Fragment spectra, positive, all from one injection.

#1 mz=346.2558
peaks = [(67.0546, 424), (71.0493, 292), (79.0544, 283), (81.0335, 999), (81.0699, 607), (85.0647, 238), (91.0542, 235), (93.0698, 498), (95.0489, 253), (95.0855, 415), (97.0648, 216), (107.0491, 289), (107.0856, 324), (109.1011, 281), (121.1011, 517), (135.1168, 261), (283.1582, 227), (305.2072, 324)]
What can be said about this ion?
By mass alone: 135.1168 C10H15+, 121.1011 C9H13+, 109.1011 C8H13+, 107.0856 C8H11+, 107.0491 C7H7O+, 97.0648 C6H9O+, 95.0855 C7H11+, 93.0698 C7H9+, 91.0542 C7H7+, 85.0647 C5H9O+, 81.0699 C6H9+, 81.0335 C5H5O+, 79.0544 C6H7+, 71.0493 C4H7O+, 67.0546 C5H7+. Possible markers: 91.0542 (benzyl or tropylium). No formula scored well. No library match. Eluted at 6.8 min.

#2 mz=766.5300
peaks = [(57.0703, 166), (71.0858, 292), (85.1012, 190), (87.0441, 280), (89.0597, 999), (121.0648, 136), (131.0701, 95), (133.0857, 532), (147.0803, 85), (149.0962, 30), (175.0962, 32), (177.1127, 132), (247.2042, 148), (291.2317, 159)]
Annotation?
[M+NH4]+ of C39H72O13; a weak lead is CCCCCCCCCc1ccc(OCCOCCOCCOCCOCCOCCOCCOCCOCCOCCOCCOCCO)cc1 or something close to it. Likely class: Phenol ethers. Eluted at 6.8 min.
Ranked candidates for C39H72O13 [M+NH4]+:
- CCCCCCCCCc1ccc(OCCOCCOCCOCCOCCOCCOCCOCCOCCOCCOCCOCCO)cc1, p=0.34
- CCCCCCC(C)(C)c1ccc(OCCOCCOCCOCCOCCOCCOCCOCCOCCOCCOCCOCCO)cc1, p=0.10
- CCC(C)CCC(CC)c1ccc(OCCOCCOCCOCCOCCOCCOCCOCCOCCOCCOCCOCCO)cc1, p=0.06
- CCCCC(CCCC)c1ccc(OCCOCCOCCOCCOCCOCCOCCOCCOCCOCCOCCOCCO)cc1, p=0.03
- other, p=0.47
Fragment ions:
- 57.0703 C4H9+
- 71.0858 C5H11+
- 85.1012 C6H13+
- 87.0441 C4H7O2+
- 89.0597 C4H9O2+
- 121.0648 C8H9O+
- 131.0701 C6H11O3+
- 133.0857 C6H13O3+
- 147.0803 C10H11O+
- 177.1127 C8H17O4+
- 291.2317 C19H31O2+

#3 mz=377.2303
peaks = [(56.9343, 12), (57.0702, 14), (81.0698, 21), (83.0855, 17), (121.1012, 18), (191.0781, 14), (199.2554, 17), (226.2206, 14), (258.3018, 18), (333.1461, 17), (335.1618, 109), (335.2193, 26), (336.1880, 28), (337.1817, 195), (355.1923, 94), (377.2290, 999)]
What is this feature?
Tentative composition C20H34NaO5+. This ion alone may not settle the call. Eluted at 6.8 min.

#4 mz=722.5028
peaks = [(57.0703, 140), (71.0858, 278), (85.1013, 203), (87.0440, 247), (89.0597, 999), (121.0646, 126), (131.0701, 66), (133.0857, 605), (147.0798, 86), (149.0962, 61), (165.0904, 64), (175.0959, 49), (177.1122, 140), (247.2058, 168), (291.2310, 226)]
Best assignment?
[M+NH4]+ of C37H68O12; a weak lead is CCCCCCCCCc1ccc(OCCOCCOCCOCCOCCOCCOCCOCCOCCOCCOCCO)cc1 or something close to it. Likely class: Phenol ethers. Eluted at 6.9 min.
Ranked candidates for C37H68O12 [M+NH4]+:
- CCCCCCCCCc1ccc(OCCOCCOCCOCCOCCOCCOCCOCCOCCOCCOCCO)cc1, p=0.37
- CCCCCCC(C)(C)c1ccc(OCCOCCOCCOCCOCCOCCOCCOCCOCCOCCOCCO)cc1, p=0.11
- CCC(C)CCC(CC)c1ccc(OCCOCCOCCOCCOCCOCCOCCOCCOCCOCCOCCO)cc1, p=0.06
- other, p=0.46
Fragment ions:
- 57.0703 C4H9+
- 71.0858 C5H11+
- 85.1013 C6H13+
- 87.0440 C4H7O2+
- 89.0597 C4H9O2+
- 121.0646 C8H9O+
- 131.0701 C6H11O3+
- 133.0857 C6H13O3+
- 147.0798 C10H11O+
- 149.0962 C10H13O+
- 165.0904 C10H13O2+
- 175.0959 C8H15O4+
- 177.1122 C8H17O4+
- 247.2058 C17H27O+
- 291.2310 C19H31O2+

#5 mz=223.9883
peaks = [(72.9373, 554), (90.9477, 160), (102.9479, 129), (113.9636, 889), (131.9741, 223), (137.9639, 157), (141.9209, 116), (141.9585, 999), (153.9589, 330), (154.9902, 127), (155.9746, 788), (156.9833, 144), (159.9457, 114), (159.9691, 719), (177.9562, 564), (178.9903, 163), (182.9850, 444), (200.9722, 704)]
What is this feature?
Likely inorganic or metal-containing ion. Eluted at 6.9 min.

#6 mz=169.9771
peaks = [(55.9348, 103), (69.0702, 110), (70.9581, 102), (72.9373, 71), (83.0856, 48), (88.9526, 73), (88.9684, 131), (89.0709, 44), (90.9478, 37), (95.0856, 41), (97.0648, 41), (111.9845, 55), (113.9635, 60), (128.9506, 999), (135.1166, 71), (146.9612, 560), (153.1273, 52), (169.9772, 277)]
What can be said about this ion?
Likely inorganic or metal-containing ion. Eluted at 6.9 min.

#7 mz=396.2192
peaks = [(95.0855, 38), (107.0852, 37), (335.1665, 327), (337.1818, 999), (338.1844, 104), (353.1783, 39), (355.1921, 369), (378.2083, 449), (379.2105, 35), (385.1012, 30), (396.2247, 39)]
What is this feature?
Precursor loses H2O to 378.2083. Tentative formulas, best first: C21H34NO4S+, score 0.86. Under C21H34NO4S+: fragments: 378.2083 C21H32NO3S+, 355.1921 C19H31O4S+, 337.1818 C19H29O3S+, 335.1665 C19H27O3S+. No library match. Eluted at 6.9 min.

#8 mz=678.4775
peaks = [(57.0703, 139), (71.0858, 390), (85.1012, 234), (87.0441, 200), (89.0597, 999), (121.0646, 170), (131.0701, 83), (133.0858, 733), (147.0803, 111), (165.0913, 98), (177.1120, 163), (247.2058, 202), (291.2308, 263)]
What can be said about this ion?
[M+NH4]+ of C35H64O11; a weak lead is CC(C)CCCCCCc1ccc(OCCOCCOCCOCCOCCOCCOCCOCCOCCOCCO)cc1 or something close to it. Likely class: Phenol ethers. Eluted at 6.9 min.
Ranked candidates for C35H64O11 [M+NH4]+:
- CCCCCCCCCc1ccc(OCCOCCOCCOCCOCCOCCOCCOCCOCCOCCO)cc1, p=0.29
- CCCCCCC(C)(C)c1ccc(OCCOCCOCCOCCOCCOCCOCCOCCOCCOCCO)cc1, p=0.14
- CC(C)C(C)CC(C)(C)c1ccc(OCCOCCOCCOCCOCCOCCOCCOCCOCCOCCO)cc1, p=0.06
- CC(C)CCCCCCc1ccc(OCCOCCOCCOCCOCCOCCOCCOCCOCCOCCO)cc1, p=0.03
- other, p=0.48
Fragment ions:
- 57.0703 C4H9+
- 71.0858 C5H11+
- 85.1012 C6H13+
- 87.0441 C4H7O2+
- 89.0597 C4H9O2+
- 121.0646 C8H9O+
- 131.0701 C6H11O3+
- 133.0858 C6H13O3+
- 147.0803 C10H11O+
- 165.0913 C10H13O2+
- 177.1120 C8H17O4+
- 247.2058 C17H27O+
- 291.2308 C19H31O2+

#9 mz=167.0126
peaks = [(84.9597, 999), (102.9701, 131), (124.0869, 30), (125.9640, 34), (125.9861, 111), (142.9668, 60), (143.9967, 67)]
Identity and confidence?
Likely inorganic or metal-containing ion. Eluted at 6.9 min.

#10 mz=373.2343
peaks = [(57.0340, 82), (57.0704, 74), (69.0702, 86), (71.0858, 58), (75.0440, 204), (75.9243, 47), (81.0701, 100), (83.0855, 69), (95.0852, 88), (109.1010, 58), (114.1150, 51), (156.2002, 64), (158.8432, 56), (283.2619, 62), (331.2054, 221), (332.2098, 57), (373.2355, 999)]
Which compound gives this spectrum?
By mass alone: 109.1010 C8H13+, 95.0852 C7H11+, 83.0855 C6H11+, 81.0701 C6H9+, 75.0440 C3H7O2+, 71.0858 C5H11+, 69.0702 C5H9+, 57.0704 C4H9+, 57.0340 C3H5O+. No formula scored well. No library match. Eluted at 6.9 min.

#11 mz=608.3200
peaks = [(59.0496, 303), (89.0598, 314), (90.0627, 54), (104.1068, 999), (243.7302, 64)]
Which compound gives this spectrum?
By mass alone: 104.1068 C5H14NO+, 89.0598 C4H9O2+, 59.0496 C3H7O+. Possible markers: 104.1068 (choline), 89.0598 (polyethylene glycol unit). Tentative formulas, best first: C28H51NO11P+, score 0.19; C35H46NO8+, score 0.13. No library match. Eluted at 6.9 min.

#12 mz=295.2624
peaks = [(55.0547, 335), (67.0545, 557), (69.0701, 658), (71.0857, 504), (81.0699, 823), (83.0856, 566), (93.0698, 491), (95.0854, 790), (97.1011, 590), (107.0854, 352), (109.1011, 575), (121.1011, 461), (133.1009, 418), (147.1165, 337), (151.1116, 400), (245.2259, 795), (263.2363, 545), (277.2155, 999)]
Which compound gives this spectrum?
Composition C19H35O2+; not identified further. Likely class: Fatty Acyls. Eluted at 6.9 min.
Fragment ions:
- 55.0547 C4H7+
- 67.0545 C5H7+
- 69.0701 C5H9+
- 71.0857 C5H11+
- 81.0699 C6H9+
- 83.0856 C6H11+
- 93.0698 C7H9+
- 95.0854 C7H11+
- 97.1011 C7H13+
- 107.0854 C8H11+
- 109.1011 C8H13+
- 121.1011 C9H13+
- 133.1009 C10H13+
- 147.1165 C11H15+
- 151.1116 C10H15O+
- 245.2259 C18H29+ (CH6O2 lost)
- 263.2363 C18H31O+ (CH4O lost)

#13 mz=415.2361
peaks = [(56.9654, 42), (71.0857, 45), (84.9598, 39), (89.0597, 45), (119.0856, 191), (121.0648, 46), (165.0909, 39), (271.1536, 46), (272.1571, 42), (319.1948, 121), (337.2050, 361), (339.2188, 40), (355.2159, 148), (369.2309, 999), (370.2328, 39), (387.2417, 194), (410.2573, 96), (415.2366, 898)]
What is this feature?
Precursor loses CO to 387.2417, CH2O2 to 369.2309, C2H4O2 to 355.2159. By mass alone: 119.0856 C9H11+. No formula scored well. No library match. Eluted at 6.9 min.

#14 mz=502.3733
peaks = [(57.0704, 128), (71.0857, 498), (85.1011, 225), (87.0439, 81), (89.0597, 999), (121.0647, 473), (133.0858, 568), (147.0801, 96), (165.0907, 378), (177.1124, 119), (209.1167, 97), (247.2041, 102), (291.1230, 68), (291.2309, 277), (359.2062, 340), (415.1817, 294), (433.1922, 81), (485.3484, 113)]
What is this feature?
[M+NH4]+ of C27H48O7; a weak lead is CCCCCCCCCc1ccc(OCCOCCOCCOCCOCCOCCO)cc1 or something close to it. Eluted at 7.0 min.
Ranked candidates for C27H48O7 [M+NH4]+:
- CCCCCCCCCc1ccc(OCCOCCOCCOCCOCCOCCO)cc1, p=0.41
- CCCCCCC(C)(C)c1ccc(OCCOCCOCCOCCOCCOCCO)cc1, p=0.15
- CCCCCCCCCc1ccccc1OCCOCCOCCOCCOCCOCCO, p=0.05
- other, p=0.39
Fragment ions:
- 57.0704 C4H9+
- 71.0857 C5H11+
- 85.1011 C6H13+
- 87.0439 C4H7O2+
- 121.0647 C8H9O+
- 147.0801 C10H11O+
- 165.0907 C10H13O2+
- 209.1167 C12H17O3+
- 359.2062 C18H31O7+
- 485.3484 C27H49O7+ (NH3 lost)

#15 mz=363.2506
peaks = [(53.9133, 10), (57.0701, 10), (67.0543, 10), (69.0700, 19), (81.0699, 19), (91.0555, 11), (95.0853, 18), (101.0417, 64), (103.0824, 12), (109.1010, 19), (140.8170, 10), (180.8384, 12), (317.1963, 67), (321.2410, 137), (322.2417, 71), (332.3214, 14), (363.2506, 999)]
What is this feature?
Composition C20H36NaO4+; not identified further. This ion alone may not settle the call. Eluted at 7.0 min.

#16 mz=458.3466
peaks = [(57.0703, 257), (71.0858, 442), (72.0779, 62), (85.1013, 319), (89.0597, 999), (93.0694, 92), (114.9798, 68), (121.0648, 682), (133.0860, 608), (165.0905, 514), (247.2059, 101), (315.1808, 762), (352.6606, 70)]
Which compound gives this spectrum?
[M+NH4]+ of C25H44O6; a weak lead is CCCCCCCCCc1ccc(OCCOCCOCCOCCOCCO)cc1 or something close to it. Likely class: Benzene and substituted derivatives. Eluted at 7.0 min.
Ranked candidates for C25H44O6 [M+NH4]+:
- CCCCCCCCCc1ccc(OCCOCCOCCOCCOCCO)cc1, p=0.17
- CCCCCCC(C)(C)c1ccc(OCCOCCOCCOCCOCCO)cc1, p=0.13
- other, p=0.70
Fragment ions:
- 57.0703 C4H9+
- 71.0858 C5H11+
- 85.1013 C6H13+
- 93.0694 C7H9+
- 121.0648 C8H9O+
- 165.0905 C10H13O2+
- 247.2059 C17H27O+
- 315.1808 C16H27O6+

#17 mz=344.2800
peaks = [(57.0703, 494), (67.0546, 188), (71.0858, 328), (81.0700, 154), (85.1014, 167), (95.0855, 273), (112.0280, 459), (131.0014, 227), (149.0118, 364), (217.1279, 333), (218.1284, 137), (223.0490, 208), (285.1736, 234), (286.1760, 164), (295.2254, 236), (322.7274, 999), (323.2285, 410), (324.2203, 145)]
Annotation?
Tentative composition C19H38NO4+. This scan alone may not settle the call. Much of the strong signal is not assigned to this ion. Eluted at 7.0 min.

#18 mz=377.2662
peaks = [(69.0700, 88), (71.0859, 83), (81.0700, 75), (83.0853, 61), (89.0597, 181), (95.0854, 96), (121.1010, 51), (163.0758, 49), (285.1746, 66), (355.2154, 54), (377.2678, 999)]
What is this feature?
Tentative composition C21H38NaO4+. The call may need more than this one scan. Eluted at 7.0 min.
Fragment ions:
- 69.0700 C5H9+
- 71.0859 C5H11+
- 81.0700 C6H9+
- 83.0853 C6H11+
- 95.0854 C7H11+
- 121.1010 C9H13+
- 163.0758 C10H11O2+
- 377.2678 C21H38NaO4+ (precursor)

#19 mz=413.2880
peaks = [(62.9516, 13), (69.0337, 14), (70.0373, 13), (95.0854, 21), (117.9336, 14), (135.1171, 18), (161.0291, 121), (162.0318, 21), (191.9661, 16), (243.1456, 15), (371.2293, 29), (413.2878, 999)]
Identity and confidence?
By mass alone: 135.1171 C10H15+, 95.0854 C7H11+, 69.0337 C4H5O+. No formula scored well. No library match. Eluted at 7.0 min.

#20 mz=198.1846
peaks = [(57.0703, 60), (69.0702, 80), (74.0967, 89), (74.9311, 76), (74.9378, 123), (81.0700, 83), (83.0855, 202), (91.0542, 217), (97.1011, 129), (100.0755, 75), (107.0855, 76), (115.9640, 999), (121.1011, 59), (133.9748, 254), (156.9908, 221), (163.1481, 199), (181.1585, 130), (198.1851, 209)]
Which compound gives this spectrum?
Composition C12H24NO+; not identified further. Much of the strong signal is not assigned to this ion. Eluted at 7.0 min.

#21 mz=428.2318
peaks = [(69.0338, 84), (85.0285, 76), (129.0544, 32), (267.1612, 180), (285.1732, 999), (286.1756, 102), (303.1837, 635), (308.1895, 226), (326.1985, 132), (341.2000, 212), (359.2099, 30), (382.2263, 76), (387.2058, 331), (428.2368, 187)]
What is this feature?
By mass alone: 85.0285 C4H5O2+, 69.0338 C4H5O+. No formula scored well. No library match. Eluted at 7.1 min.

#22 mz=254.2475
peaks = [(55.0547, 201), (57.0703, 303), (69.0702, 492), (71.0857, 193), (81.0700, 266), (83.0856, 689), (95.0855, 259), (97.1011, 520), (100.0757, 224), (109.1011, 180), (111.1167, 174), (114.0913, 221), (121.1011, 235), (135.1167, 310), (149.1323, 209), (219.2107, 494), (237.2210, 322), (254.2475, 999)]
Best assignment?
C16H32NO+; most likely C16H31NO as [M+H]+. No structure assigned. Likely class: Fatty Acyls. Eluted at 7.1 min.
Fragment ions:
- 55.0547 C4H7+
- 57.0703 C4H9+
- 69.0702 C5H9+
- 71.0857 C5H11+
- 81.0700 C6H9+
- 83.0856 C6H11+
- 95.0855 C7H11+
- 97.1011 C7H13+
- 100.0757 C5H10NO+
- 109.1011 C8H13+
- 111.1167 C8H15+
- 114.0913 C6H12NO+
- 121.1011 C9H13+
- 135.1167 C10H15+
- 219.2107 C16H27+ (H2O + NH3 lost)
- 237.2210 C16H29O+ (NH3 lost)
- 254.2475 C16H32NO+ (precursor)

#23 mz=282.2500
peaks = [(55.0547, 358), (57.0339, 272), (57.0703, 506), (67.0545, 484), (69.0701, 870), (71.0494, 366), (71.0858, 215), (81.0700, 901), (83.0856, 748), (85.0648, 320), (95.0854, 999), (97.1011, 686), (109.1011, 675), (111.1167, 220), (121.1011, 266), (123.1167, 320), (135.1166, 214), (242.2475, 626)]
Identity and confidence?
Tentative composition C18H33O2+. What was isolated is the M+1 isotope of that ion. Eluted at 7.1 min.

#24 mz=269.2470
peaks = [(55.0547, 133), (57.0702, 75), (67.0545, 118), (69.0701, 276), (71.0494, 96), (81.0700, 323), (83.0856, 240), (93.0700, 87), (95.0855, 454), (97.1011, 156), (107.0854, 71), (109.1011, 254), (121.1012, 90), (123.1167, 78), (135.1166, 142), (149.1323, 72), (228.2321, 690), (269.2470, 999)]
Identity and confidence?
Composition C17H33O2+; not identified further. Eluted at 7.1 min.
Fragment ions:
- 55.0547 C4H7+
- 57.0702 C4H9+
- 67.0545 C5H7+
- 69.0701 C5H9+
- 71.0494 C4H7O+
- 81.0700 C6H9+
- 83.0856 C6H11+
- 93.0700 C7H9+
- 95.0855 C7H11+
- 97.1011 C7H13+
- 107.0854 C8H11+
- 109.1011 C8H13+
- 121.1012 C9H13+
- 123.1167 C9H15+
- 135.1166 C10H15+
- 269.2470 C17H33O2+ (precursor)

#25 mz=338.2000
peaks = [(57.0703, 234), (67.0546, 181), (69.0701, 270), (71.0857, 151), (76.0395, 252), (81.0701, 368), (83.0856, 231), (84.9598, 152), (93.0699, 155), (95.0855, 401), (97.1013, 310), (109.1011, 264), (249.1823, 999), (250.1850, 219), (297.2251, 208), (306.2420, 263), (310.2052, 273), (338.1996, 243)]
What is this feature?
Precursor loses CO to 310.2052. By mass alone: 109.1011 C8H13+, 97.1013 C7H13+, 95.0855 C7H11+, 93.0699 C7H9+, 83.0856 C6H11+, 81.0701 C6H9+, 76.0395 C2H6NO2+, 71.0857 C5H11+, 69.0701 C5H9+, 67.0546 C5H7+, 57.0703 C4H9+. No formula scored well. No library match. Eluted at 7.1 min.

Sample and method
Species: Mus musculus
Acquired on: Q Exactive
Strain: C57BL/6N
Health: healthy
Extract: methanol-water (4:1)
Material: serum
Treatment: control (no sleep deprivation)
Method: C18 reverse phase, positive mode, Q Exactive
Data set: ONR Primary - plasma
